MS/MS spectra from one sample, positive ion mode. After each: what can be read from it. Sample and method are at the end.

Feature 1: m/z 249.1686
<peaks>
161.0956|999 <C11H13O+ loss of CH12O4>;
59.0490|921 <C3H7O+>;
193.1217|851;
115.0750|621 <C6H11O2+>;
57.0697|388 <C4H9+>;
231.1371|291;
73.0282|290 <C3H5O2+>;
101.0594|262 <C5H9O2+>;
97.0645|227 <C6H9O+>;
189.1269|212
</peaks>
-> Best ion formula, uncertain: C12H25O5+. It comes off at 0.6 min.

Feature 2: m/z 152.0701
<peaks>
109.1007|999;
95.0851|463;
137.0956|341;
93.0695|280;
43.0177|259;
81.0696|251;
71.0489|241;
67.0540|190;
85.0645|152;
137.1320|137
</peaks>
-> The ion is C8H10NO2+. Some main peaks are unassigned, so the spectrum may be mixed. It comes off at 0.7 min.

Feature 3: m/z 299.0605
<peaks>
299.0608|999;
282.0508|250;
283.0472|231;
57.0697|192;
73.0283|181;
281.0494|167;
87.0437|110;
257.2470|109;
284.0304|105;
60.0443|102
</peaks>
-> Mass differences fit H2O to 281.0494. Fragments with one fitting formula: 87.0437 C4H7O2+, 73.0283 C3H5O2+, 60.0443 C2H6NO+, 57.0697 C4H9+. It comes off at 0.8 min.

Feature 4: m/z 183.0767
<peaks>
98.9838|999 <H4O4P+ loss of C6H12>;
127.0150|830 <C2H8O4P+ loss of C4H8>;
105.0331|574;
155.0463|394 <C4H12O4P+ loss of C2H4>;
71.0489|362 <C4H7O+>;
183.0795|317 <precursor>;
95.0852|298;
109.1007|289;
123.0800|246;
165.0905|242
</peaks>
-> Best ion formula, uncertain: C6H16O4P+. It comes off at 0.6 min.

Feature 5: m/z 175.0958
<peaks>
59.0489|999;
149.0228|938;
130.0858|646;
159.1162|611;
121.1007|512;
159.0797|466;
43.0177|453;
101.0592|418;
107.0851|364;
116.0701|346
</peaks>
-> Ion C8H15O4+, likely [M+H]+ of C8H14O4; structure open. Some main peaks are unassigned, so the spectrum may be mixed. It comes off at 0.7 min.

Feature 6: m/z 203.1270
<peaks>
73.0282|999 <C3H5O2+>;
129.0906|386 <C7H13O2+ loss of C3H6O2>;
57.0697|302 <C4H9+>;
161.0956|297;
147.1163|156;
87.0801|137 <C5H11O+>;
147.1011|113 <C7H15O3+ loss of C3H4O>;
91.0386|110 <C3H7O3+>;
158.0807|100;
133.1007|100
</peaks>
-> Ion C10H19O4+, likely [M+H]+ of C10H18O4; structure open. It comes off at 0.8 min.

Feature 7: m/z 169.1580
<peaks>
123.1164|999 <C9H15+ loss of C2H6O>;
107.0851|687 <C8H11+ loss of C3H10O>;
151.1113|446;
43.0177|309 <C2H3O+>;
109.1008|307 <C8H13+ loss of C3H8O>;
81.0696|296 <C6H9+ loss of C5H12O>;
95.0852|257 <C7H11+ loss of C4H10O>;
109.0644|218;
71.0489|187 <C4H7O+ loss of C7H14>;
123.0800|171
</peaks>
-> Ion C11H21O+, likely [M+H]+ of C11H20O; structure open. It comes off at 0.6 min.

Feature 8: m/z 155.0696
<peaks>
109.1007|999;
95.0851|474;
137.0956|335;
93.0695|318 <C7H9+ loss of CH2O3>;
71.0489|279 <C4H7O+ loss of C4H4O2>;
81.0696|277 <C6H9+ loss of C2H2O3>;
43.0177|264 <C2H3O+>;
67.0540|201 <C5H7+ loss of C3H4O3>;
85.0644|164 <C5H9O+ loss of C3H2O2>;
111.0800|150 <C7H11O+ loss of CO2>
</peaks>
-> Ion C8H11O3+, likely [M+H]+ of C8H10O3; structure open. It comes off at 0.7 min.

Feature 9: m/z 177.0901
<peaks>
59.0490|999 <C3H7O+>;
149.0228|906;
177.0905|730 <precursor>;
159.1164|680;
130.0858|608;
43.0177|496 <C2H3O+>;
121.1007|459 <C9H13+ loss of C2O2>;
159.0798|420 <C11H11O+ loss of H2O>;
116.0702|383;
101.0593|382 <C5H9O2+ loss of C6H4>
</peaks>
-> Ion C11H13O2+, likely [M+H]+ of C11H12O2; structure open. It comes off at 0.7 min.

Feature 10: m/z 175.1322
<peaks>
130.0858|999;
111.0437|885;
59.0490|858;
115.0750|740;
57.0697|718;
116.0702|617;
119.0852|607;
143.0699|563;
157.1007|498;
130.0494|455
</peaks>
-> Ion C9H19O3+, likely [M+H]+ of C9H18O3; structure open. It comes off at 0.8 min.

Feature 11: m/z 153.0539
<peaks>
135.1162|999;
43.0177|977 <C2H3O+>;
107.0850|860;
109.1006|835;
93.0694|806;
95.0487|790 <C6H7O+ loss of C2H2O2>;
153.0540|688 <precursor>;
125.0592|663 <C7H9O2+ loss of CO>;
97.0643|661 <C6H9O+ loss of C2O2>;
95.0851|546
</peaks>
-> Ion C8H9O3+, likely [M+H]+ of C8H8O3; structure open. It comes off at 0.7 min.

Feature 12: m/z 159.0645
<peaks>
43.0177|999 <C2H3O+>;
141.0905|445;
159.0653|335 <precursor>;
102.0909|272;
114.0545|259;
57.0697|247 <C4H9+>;
95.0851|226;
57.0333|215 <C3H5O+>;
113.0956|205;
73.0281|184 <C3H5O2+ loss of C4H6O2>
</peaks>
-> Ion C7H11O4+, likely [M+H]+ of C7H10O4; structure open. It comes off at 0.7 min.

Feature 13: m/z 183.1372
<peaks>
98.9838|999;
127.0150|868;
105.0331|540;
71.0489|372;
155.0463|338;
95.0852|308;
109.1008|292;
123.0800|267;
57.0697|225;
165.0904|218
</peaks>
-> Ion C11H19O2+, likely [M+H]+ of C11H18O2; structure open. It comes off at 0.6 min.

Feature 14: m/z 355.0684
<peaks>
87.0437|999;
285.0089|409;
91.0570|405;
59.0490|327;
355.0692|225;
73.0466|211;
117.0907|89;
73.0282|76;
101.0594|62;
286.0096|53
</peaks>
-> Fragments with one fitting formula: 117.0907 C6H13O2+, 101.0594 C5H9O2+, 87.0437 C4H7O2+, 73.0282 C3H5O2+, 59.0490 C3H7O+. It comes off at 0.8 min.

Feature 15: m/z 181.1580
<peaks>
181.1580|999 <precursor>;
121.1007|936 <C9H13+ loss of C3H8O>;
163.1112|531;
135.1164|478 <C10H15+ loss of C2H6O>;
123.0800|444 <C8H11O+ loss of C4H10>;
95.0488|385 <C6H7O+ loss of C6H14>;
107.0851|377 <C8H11+ loss of C4H10O>;
43.0177|349 <C2H3O+>;
57.0697|334 <C4H9+>;
93.0695|329 <C7H9+ loss of C5H12O>
</peaks>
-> Ion C12H21O+, likely [M+H]+ of C12H20O; structure open. It comes off at 0.5 min.

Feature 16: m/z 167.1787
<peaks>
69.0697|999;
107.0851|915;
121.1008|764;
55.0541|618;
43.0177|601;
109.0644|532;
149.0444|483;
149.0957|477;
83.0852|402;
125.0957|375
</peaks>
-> The ion is C12H23+. It comes off at 0.8 min.

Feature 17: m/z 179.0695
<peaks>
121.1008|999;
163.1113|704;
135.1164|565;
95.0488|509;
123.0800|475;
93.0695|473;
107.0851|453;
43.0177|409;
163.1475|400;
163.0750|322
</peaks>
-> Ion C10H11O3+, likely [M+H]+ of C10H10O3; structure open. It comes off at 0.7 min.

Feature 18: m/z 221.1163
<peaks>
193.1580|999;
57.0697|916 <C4H9+>;
111.0800|703 <C7H11O+>;
165.0904|559 <C10H13O2+ loss of C3H4O>;
175.1476|552;
137.0956|501 <C9H13O+ loss of C4H4O2>;
153.0905|429 <C9H13O2+ loss of C4H4O>;
121.0643|359 <C8H9O+>;
109.1008|297 <C8H13+>;
221.1166|274 <precursor>
</peaks>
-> Ion C13H17O3+, likely [M+H]+ of C13H16O3; structure open. It comes off at 0.7 min.

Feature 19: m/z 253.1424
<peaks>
235.1685|999;
59.0489|951 <C3H7O+>;
57.0697|746 <C4H9+>;
217.1579|682;
253.1425|620 <precursor>;
197.1165|508 <C11H17O3+ loss of C3H4O>;
71.0489|465 <C4H7O+>;
109.1007|462 <C8H13+>;
95.0851|441 <C7H11+>;
101.0593|420 <C5H9O2+>
</peaks>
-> Ion C14H21O4+, likely [M+H]+ of C14H20O4; structure open. It comes off at 0.7 min.

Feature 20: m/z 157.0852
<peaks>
69.0697|999 <C5H9+ loss of C3H4O3>;
97.1008|825;
111.1164|759;
139.1113|626;
97.0644|429 <C6H9O+ loss of C2H4O2>;
83.0852|360 <C6H11+ loss of C2H2O3>;
57.0697|320 <C4H9+>;
55.0540|308 <C4H7+>;
121.1007|292;
43.0177|270 <C2H3O+>
</peaks>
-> Ion C8H13O3+, likely [M+H]+ of C8H12O3; structure open. It comes off at 0.7 min.

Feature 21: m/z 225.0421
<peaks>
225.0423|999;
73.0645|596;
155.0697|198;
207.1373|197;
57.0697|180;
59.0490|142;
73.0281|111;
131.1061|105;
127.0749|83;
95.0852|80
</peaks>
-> Fragments with one fitting formula: 127.0749 C7H11O2+, 73.0645 C4H9O+, 73.0281 C3H5O2+, 59.0490 C3H7O+, 57.0697 C4H9+. It comes off at 0.6 min.

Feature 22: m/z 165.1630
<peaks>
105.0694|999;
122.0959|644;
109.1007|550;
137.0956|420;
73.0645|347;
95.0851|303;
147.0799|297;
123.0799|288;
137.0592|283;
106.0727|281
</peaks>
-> Best ion formula, uncertain: C12H21+. Some main peaks are unassigned, so the spectrum may be mixed. It comes off at 0.7 min.

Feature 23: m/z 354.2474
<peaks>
87.0437|999 <C4H7O2+>;
59.0489|321 <C3H7O+>;
91.0570|277;
285.0089|229;
73.0466|145;
117.0906|89 <C6H13O2+>;
101.0594|72 <C5H9O2+>;
73.0281|69 <C3H5O2+>;
57.0698|35;
57.0333|31
</peaks>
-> Best ion formula, uncertain: C16H36NO7+. It comes off at 0.7 min.

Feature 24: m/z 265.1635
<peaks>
73.0282|999 <C3H5O2+>;
89.0594|686 <C4H9O2+>;
133.0855|310;
98.9838|211;
195.1221|137 <C8H19O5+ loss of C4H6O>;
59.0490|113 <C3H7O+>;
249.1479|111;
57.0697|94 <C4H9+>;
87.0437|67 <C4H7O2+>;
95.0852|66 <C7H11+>
</peaks>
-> Ion C12H25O6+, likely [M+H]+ of C12H24O6; structure open. It comes off at 0.6 min.

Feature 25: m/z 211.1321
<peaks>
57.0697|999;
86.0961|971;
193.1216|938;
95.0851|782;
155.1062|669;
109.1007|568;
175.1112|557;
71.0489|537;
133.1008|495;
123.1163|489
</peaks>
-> Mass differences fit H2O to 193.1216, 2 H2O to 175.1112. Fragments with one fitting formula: 155.1062 C9H15O2+, 123.1163 C9H15+, 109.1007 C8H13+, 95.0851 C7H11+, 86.0961 C5H12N+, 71.0489 C4H7O+, 57.0697 C4H9+. Commonly read as 86.0961 (leucine or isoleucine immonium), though other structures fit. It comes off at 0.6 min.

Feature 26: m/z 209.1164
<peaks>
73.0645|999 <C4H9O+>;
74.0679|592;
59.0489|375 <C3H7O+>;
209.1174|165 <precursor>;
191.1425|145;
89.0593|144;
57.0697|127 <C4H9+>;
191.1060|126 <C12H15O2+ loss of H2O>;
149.0957|126 <C10H13O+ loss of C2H4O2>;
107.0851|121 <C8H11+>
</peaks>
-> Ion C12H17O3+, likely [M+H]+ of C12H16O3; structure open. It comes off at 0.6 min.

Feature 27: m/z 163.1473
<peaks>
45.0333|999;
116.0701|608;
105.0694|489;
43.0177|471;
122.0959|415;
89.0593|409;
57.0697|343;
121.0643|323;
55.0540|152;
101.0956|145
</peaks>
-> Best ion formula, uncertain: C12H19+. Another ion of the same compound would help confirm this. Some main peaks are unassigned, so the spectrum may be mixed. It comes off at 0.7 min.

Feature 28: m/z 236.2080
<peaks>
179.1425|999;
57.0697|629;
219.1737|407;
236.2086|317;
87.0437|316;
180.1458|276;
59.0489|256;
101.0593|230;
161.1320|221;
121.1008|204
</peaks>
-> Ion C16H27O+, likely [M+H]+ of C16H26O; structure open. What was isolated is the M+1 isotope of that ion. It comes off at 0.8 min.

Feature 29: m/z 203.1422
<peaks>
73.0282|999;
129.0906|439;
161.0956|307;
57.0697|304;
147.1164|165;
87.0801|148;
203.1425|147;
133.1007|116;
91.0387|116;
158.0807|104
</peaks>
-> The ion is C14H19O+. It comes off at 0.8 min.

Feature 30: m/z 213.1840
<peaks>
195.1374|999;
57.0697|953 <C4H9+>;
139.0749|546;
141.0000|469;
69.0697|370 <C5H9+>;
158.0266|336;
86.0597|328;
83.0852|293 <C6H11+>;
127.0750|244 <C7H11O2+ loss of C6H14>;
97.1008|221 <C7H13+>
</peaks>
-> Ion C13H25O2+, likely [M+H]+ of C13H24O2; structure open. It comes off at 0.8 min.

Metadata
Organism: Archangium primigenium
Acquired on: Orbitrap Fusion
This injection: method: Orbitrap Fusion
Project: Dataset Creation from GNPS Molcular Networking
Accession: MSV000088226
